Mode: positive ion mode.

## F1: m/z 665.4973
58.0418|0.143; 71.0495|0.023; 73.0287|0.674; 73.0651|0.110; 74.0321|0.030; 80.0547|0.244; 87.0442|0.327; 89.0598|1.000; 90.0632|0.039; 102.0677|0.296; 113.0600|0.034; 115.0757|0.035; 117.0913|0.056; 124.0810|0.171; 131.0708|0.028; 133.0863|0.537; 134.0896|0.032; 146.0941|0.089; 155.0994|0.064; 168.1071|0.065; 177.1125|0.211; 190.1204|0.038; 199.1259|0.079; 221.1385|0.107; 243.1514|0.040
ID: Best ion formula, uncertain: C37H70NaO8+. The call may need more than this one scan. Retention time: 4.3 min.
Peak assignments: m/z 73.0287 C3H5O2+; m/z 73.0651 C4H9O+; m/z 87.0442 C4H7O2+; m/z 117.0913 C6H13O2+

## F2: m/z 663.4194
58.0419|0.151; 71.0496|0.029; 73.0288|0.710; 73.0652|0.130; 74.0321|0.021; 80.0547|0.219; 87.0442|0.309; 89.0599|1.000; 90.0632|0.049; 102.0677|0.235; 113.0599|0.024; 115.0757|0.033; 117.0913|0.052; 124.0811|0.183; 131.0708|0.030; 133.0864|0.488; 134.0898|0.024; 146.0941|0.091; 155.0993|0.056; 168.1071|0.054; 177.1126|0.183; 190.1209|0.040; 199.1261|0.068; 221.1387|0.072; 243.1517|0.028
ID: Small ions: 133.0864 C6H13O3+, 117.0913 C6H13O2+, 89.0599 C4H9O2+, 87.0442 C4H7O2+, 73.0652 C4H9O+, 73.0288 C3H5O2+. No formula scored well. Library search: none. Retention time: 4.3 min.

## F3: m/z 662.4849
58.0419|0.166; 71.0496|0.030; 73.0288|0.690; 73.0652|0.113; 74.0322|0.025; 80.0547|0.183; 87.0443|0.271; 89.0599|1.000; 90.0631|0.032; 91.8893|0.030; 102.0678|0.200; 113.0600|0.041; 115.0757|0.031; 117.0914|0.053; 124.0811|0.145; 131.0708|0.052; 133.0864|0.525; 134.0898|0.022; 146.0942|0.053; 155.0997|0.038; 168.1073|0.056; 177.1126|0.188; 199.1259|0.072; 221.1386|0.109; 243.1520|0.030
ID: Formula candidates: C35H68NO10+ 0.55. Assuming C35H68NO10+: assigned ions: 131.0708 C6H11O3+, 117.0914 C6H13O2+, 113.0600 C6H9O2+, 87.0443 C4H7O2+, 73.0652 C4H9O+, 73.0288 C3H5O2+. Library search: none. Retention time: 4.3 min.

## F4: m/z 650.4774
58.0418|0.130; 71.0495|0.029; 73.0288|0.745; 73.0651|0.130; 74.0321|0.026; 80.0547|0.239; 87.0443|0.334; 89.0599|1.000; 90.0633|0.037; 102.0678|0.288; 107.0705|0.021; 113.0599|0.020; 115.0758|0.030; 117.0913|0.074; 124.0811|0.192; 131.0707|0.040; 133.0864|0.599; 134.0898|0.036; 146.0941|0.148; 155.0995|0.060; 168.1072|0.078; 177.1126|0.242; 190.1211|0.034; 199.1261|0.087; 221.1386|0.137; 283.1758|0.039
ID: Small ions: 133.0864 C6H13O3+, 117.0913 C6H13O2+, 89.0599 C4H9O2+, 87.0443 C4H7O2+, 73.0651 C4H9O+, 73.0288 C3H5O2+. Formula candidates: C34H69NO8P+ 0.29. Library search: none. Retention time: 4.3 min.

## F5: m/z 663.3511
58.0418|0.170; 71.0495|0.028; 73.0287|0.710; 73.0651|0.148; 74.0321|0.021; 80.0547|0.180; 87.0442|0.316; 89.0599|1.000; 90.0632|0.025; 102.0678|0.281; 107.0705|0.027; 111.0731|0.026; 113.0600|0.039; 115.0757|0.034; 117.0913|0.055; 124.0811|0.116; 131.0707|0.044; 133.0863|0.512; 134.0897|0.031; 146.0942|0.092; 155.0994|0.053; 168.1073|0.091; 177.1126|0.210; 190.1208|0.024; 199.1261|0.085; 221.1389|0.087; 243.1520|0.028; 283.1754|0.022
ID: Small ions: 133.0863 C6H13O3+, 117.0913 C6H13O2+, 89.0599 C4H9O2+, 87.0442 C4H7O2+, 73.0651 C4H9O+, 73.0287 C3H5O2+. No formula scored well. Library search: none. Retention time: 4.3 min.

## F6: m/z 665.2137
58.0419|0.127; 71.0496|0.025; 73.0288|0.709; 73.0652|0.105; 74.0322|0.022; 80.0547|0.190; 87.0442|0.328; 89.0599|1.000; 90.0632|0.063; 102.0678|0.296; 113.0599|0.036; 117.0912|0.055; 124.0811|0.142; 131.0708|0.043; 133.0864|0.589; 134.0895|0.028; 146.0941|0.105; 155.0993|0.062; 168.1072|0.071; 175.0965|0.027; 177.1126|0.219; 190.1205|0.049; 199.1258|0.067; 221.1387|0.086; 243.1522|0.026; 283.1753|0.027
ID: Small ions: 133.0864 C6H13O3+, 117.0912 C6H13O2+, 89.0599 C4H9O2+, 87.0442 C4H7O2+, 73.0652 C4H9O+, 73.0288 C3H5O2+. No formula scored well. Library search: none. Retention time: 4.3 min.

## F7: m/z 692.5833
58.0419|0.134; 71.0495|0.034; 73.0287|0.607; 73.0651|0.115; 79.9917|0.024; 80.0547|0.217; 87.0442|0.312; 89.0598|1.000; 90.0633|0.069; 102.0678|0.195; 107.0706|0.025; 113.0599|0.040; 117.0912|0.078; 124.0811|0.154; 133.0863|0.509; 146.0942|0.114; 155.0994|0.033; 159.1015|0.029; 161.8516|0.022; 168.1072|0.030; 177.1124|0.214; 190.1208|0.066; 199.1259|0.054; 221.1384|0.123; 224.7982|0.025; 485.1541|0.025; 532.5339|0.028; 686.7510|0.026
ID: Small ions: 133.0863 C6H13O3+, 117.0912 C6H13O2+, 89.0598 C4H9O2+, 87.0442 C4H7O2+, 73.0651 C4H9O+, 73.0287 C3H5O2+. No formula scored well. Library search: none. Retention time: 4.3 min.

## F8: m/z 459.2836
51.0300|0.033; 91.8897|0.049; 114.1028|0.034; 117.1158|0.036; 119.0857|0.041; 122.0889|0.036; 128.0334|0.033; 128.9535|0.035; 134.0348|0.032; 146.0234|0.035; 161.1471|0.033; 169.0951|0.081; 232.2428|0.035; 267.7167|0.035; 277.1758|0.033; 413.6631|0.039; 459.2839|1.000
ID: Best ion formula, uncertain: C24H40N2NaO5+. This ion alone may not settle the call. Retention time: 4.4 min.

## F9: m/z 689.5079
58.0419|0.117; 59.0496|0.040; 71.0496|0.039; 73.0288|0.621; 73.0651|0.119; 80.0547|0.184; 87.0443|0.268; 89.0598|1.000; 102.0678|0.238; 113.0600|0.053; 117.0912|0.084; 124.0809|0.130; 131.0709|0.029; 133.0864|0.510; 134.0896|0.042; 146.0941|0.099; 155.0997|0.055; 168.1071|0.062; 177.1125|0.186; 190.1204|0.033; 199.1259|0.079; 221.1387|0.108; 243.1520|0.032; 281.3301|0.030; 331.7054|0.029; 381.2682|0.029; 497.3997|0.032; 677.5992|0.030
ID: Small ions: 133.0864 C6H13O3+, 117.0912 C6H13O2+, 113.0600 C6H9O2+, 89.0598 C4H9O2+, 87.0443 C4H7O2+, 73.0651 C4H9O+, 73.0288 C3H5O2+. No formula scored well. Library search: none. Retention time: 4.4 min.

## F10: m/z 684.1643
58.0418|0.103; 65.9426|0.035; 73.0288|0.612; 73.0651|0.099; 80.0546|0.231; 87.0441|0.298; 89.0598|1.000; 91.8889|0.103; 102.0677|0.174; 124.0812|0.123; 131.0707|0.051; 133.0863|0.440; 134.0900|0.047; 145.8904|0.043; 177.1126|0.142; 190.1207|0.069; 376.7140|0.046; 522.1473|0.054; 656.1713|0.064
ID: Small ions: 133.0863 C6H13O3+, 131.0707 C6H11O3+, 89.0598 C4H9O2+, 87.0441 C4H7O2+, 73.0651 C4H9O+, 73.0288 C3H5O2+. No formula scored well. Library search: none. Retention time: 4.7 min.

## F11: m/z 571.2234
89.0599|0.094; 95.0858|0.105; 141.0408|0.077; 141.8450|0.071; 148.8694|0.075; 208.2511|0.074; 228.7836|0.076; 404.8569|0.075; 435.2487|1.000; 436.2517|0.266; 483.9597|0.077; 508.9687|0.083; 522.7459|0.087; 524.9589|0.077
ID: Small ions: 95.0858 C7H11+, 89.0599 C4H9O2+. No formula scored well. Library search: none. Retention time: 4.7 min.

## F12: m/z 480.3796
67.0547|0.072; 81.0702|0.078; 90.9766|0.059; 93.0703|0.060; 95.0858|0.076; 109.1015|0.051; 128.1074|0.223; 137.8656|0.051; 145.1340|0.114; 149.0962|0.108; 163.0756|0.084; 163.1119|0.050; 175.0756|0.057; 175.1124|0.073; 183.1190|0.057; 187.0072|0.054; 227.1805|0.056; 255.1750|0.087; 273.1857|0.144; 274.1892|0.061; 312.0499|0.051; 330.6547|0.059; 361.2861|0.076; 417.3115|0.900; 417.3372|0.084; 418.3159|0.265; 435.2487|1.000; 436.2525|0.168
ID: Small ions: 163.1119 C11H15O+, 149.0962 C10H13O+, 145.1340 C7H17N2O+, 128.1074 C7H14NO+, 109.1015 C8H13+, 95.0858 C7H11+, 93.0703 C7H9+, 81.0702 C6H9+, 67.0547 C5H7+. No formula scored well. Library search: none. Retention time: 4.7 min.

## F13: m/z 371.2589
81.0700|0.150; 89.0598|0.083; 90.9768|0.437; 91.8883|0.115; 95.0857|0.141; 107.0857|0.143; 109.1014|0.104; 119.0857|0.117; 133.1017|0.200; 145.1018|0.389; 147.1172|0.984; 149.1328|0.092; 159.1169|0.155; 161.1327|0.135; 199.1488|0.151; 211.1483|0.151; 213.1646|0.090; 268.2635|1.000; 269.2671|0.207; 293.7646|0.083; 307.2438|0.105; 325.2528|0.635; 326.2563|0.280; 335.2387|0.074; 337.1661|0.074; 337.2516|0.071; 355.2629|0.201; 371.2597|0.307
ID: The ion is C24H35O3+. Likely class: Steroids and steroid derivatives. Retention time: 4.8 min.
Structure candidates for C24H36O4 [M+H-H2O]+, most likely first: 3,12-Diketocholanic acid, CC(CCC(=O)O)C1CCC2C3CCC4CC(=O)CCC4(C)C3CC(=O)C12C: 0.42; something else: 0.58
Peak assignments: m/z 81.0700 C6H9+; m/z 95.0857 C7H11+; m/z 107.0857 C8H11+; m/z 109.1014 C8H13+; m/z 119.0857 C9H11+; m/z 133.1017 C10H13+; m/z 145.1018 C11H13+; m/z 147.1172 C11H15+; m/z 149.1328 C11H17+; m/z 159.1169 C12H15+; m/z 161.1327 C12H17+; m/z 199.1488 C15H19+; m/z 211.1483 C16H19+; m/z 213.1646 C16H21+; m/z 325.2528 C23H33O+ (CH2O2 lost); m/z 335.2387 C24H31O+ (2 H2O lost); m/z 371.2597 C24H35O3+ precursor

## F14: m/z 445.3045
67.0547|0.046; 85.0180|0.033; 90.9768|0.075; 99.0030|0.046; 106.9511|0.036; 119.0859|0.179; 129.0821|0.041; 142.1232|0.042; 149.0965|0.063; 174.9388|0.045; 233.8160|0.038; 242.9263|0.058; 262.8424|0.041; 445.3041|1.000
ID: The ion is C24H42N2NaO4+. This ion alone may not settle the call. Retention time: 4.8 min.

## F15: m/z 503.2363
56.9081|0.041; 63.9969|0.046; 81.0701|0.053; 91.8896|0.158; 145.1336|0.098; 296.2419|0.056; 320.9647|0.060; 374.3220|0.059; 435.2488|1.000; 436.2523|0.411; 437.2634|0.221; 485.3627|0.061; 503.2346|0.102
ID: Small ions: 145.1336 C7H17N2O+, 81.0701 C6H9+. No formula scored well. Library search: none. Retention time: 5.0 min.

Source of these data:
Species: Homo sapiens
Mass spectrometer: Q Exactive
Preparation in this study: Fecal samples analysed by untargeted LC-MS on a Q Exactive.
Clinical group: inflammatory bowel disease
Material: feces
Data set: IBD Stool Samples Metabolomics
Tags: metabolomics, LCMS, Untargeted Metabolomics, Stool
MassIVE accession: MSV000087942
